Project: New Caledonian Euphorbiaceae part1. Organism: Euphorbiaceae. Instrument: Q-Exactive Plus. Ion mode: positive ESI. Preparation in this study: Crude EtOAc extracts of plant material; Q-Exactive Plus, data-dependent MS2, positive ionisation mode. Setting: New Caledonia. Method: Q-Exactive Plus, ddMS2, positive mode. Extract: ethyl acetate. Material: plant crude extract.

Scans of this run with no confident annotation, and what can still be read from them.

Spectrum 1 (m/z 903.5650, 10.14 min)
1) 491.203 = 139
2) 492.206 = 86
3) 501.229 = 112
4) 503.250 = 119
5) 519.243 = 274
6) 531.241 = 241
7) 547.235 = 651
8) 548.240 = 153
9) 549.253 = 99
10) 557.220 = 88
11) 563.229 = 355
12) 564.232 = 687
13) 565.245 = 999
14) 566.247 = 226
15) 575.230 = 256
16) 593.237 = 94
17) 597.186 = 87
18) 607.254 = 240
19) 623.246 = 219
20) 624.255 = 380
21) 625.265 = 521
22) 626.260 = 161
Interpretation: No formula scored well. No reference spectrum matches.

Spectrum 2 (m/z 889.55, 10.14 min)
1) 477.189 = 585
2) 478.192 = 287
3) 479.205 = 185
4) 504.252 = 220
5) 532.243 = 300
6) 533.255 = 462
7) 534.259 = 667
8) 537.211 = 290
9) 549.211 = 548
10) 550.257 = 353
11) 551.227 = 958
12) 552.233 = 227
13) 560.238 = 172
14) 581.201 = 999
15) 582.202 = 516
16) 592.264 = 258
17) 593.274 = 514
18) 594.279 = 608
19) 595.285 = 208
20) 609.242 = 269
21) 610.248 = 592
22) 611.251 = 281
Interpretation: No formula scored well. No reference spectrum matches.

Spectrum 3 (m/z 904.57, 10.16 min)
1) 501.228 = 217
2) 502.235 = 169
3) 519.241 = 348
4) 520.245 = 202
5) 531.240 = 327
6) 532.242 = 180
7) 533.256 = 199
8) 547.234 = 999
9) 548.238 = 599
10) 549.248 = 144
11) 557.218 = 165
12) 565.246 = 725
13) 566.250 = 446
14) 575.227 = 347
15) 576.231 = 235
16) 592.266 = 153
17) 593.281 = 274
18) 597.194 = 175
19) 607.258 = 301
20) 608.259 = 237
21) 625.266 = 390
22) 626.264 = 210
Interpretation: Best ion formula, uncertain: C55H75N4O7+. What was isolated is the M+1 isotope of that ion. Confidence 0.68.
